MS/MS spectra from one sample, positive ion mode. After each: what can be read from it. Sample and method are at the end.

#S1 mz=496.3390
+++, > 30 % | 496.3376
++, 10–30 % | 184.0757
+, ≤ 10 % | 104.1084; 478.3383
The ion is C24H51NO7P+. Likely class: Glycerophospholipids. A better scan would help confirm this. Estimated probability 0.97. RT = 1.5 min.
Annotated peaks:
  496.3376 = C24H51NO7P+ precursor
  184.0757 = C12H10NO+

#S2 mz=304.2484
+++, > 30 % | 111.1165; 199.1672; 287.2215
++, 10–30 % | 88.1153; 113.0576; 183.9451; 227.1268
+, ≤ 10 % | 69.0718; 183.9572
Neutral losses: NH3 to 287.2215. Fragments with one fitting formula: 111.1165 C8H15+. RT = 1.6 min

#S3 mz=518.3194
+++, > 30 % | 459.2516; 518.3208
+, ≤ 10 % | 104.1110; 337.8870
Likely the lipid LPC 16:0 (C24H50NO7P, [M+Na]+). Estimated probability 0.78. RT = 1.6 min.
Annotated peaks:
  518.3208 = C24H50NNaO7P+ precursor
  459.2516 = C21H41NaO7P+

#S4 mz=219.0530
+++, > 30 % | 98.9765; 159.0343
Reads as metal adduct ion. Estimated probability 0.60. RT = 1.6 min

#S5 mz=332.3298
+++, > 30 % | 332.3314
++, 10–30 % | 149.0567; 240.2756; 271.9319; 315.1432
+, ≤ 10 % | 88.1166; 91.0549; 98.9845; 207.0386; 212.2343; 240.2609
Tentative composition C23H42N+. A better scan would help confirm this. RT = 1.6 min

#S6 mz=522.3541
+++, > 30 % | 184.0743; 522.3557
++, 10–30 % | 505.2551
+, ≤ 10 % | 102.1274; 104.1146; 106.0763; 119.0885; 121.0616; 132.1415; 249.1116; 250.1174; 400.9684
Tentative composition C26H53NO7P+. RT = 1.7 min

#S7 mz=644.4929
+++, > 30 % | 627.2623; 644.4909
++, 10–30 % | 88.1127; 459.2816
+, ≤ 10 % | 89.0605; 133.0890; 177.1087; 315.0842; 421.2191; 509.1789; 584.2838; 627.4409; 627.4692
Tentative composition C32H70NO11+. RT = 1.7 min

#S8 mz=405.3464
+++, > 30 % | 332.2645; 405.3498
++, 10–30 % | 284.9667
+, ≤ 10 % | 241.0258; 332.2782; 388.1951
The ion is C25H45N2O2+. A better scan would help confirm this. RT = 1.7 min

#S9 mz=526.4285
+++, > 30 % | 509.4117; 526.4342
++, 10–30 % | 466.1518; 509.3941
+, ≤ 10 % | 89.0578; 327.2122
Tentative composition C27H60NO8+. A better scan would help confirm this. RT = 1.7 min

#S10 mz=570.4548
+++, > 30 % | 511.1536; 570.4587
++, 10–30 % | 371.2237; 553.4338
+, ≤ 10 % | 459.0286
Tentative composition C29H64NO9+. A better scan would help confirm this. RT = 1.7 min

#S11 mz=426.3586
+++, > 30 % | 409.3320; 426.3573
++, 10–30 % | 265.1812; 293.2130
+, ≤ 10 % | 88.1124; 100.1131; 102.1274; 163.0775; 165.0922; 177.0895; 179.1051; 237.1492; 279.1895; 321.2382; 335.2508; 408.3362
Formula candidates: C25H48NO4+ (score 0.71, explains 38%). If C25H48NO4+: peaks explained: 409.3320 C25H45O4+, 165.0922 C10H13O2+. Neutral losses: NH3 to 409.3320. RT = 1.8 min

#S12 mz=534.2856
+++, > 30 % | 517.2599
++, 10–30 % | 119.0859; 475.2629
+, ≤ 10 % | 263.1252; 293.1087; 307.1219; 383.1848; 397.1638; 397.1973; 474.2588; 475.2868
Neutral losses: NH3 to 517.2599. Fragments with one fitting formula: 119.0859 C9H11+. RT = 1.9 min

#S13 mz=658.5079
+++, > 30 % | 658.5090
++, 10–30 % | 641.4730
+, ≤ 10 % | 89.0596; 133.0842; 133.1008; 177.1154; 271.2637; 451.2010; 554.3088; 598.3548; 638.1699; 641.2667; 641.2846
Tentative composition C33H72NO11+. This spectrum alone may not be enough to confirm it. RT = 1.9 min

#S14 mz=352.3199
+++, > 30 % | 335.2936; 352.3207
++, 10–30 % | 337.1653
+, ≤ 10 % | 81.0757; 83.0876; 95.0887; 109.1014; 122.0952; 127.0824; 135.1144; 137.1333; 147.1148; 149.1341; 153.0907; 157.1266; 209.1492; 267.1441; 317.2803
Tentative composition C22H42NO2+. Estimated probability 0.81. RT = 2.0 min.
Annotated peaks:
  352.3207 = C22H42NO2+ precursor
  335.2936 = C22H39O2+
  153.0907 = C9H13O2+
  109.1014 = C8H13+

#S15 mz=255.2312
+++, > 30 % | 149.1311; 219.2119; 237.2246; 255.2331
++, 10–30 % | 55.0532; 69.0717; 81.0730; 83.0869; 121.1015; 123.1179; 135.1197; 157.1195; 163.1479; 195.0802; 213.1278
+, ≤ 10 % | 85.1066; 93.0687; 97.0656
The ion is C16H31O2+. RT = 2.1 min

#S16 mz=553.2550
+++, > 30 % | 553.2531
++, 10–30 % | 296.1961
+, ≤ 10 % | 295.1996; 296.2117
Ion C33H38NaO6+, likely [M+Na]+ of C33H38O6; structure open. Another ion of the same compound would help confirm this. Estimated probability 0.76. RT = 2.2 min

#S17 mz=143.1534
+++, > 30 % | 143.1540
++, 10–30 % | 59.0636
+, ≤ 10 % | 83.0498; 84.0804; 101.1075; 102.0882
Ion C8H19N2+, likely [M+H]+ of C8H18N2; structure open. RT = 2.3 min

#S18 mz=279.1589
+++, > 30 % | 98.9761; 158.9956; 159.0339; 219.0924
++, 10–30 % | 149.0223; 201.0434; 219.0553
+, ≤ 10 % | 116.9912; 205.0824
Likely calcium adduct ion: CaC10H27N2O4+. Estimated probability 0.73. RT = 2.3 min

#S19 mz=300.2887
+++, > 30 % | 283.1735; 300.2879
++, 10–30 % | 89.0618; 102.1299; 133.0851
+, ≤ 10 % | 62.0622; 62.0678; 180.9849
Tentative composition C18H38NO2+. RT = 2.3 min

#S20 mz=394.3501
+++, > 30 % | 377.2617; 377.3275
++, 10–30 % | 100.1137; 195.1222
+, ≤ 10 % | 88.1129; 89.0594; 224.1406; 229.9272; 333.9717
Fragments with one fitting formula: 89.0594 C4H9O2+, 88.1129 C5H14N+. RT = 2.3 min

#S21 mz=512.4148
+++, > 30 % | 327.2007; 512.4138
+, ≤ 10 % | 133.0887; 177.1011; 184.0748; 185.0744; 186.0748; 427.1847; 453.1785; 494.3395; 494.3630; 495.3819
Tentative composition C26H58NO8+. A better scan would help confirm this. Estimated probability 0.78. RT = 2.3 min.
Annotated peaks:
  512.4138 = C26H58NO8+ precursor
  327.2007 = C14H31O8+

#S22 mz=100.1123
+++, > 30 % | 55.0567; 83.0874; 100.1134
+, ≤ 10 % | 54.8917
The ion is C6H14N+. RT = 2.3 min

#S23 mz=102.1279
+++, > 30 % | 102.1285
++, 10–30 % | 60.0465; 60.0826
Tentative composition C6H16N+. RT = 2.3 min

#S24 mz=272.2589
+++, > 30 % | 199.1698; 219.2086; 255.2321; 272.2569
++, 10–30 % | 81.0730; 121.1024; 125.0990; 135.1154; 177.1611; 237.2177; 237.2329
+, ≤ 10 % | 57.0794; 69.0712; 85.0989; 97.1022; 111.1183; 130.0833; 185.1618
Tentative composition C16H34NO2+. RT = 2.4 min

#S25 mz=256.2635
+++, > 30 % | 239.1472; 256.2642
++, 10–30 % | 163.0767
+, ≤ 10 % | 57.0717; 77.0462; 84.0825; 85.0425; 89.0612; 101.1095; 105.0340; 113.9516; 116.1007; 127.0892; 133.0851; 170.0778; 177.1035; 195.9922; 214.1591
Tentative composition C16H34NO+. This spectrum alone may not be enough to confirm it. RT = 2.4 min

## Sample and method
Method: QTOF positive mode
Run type: pooled QC
Title: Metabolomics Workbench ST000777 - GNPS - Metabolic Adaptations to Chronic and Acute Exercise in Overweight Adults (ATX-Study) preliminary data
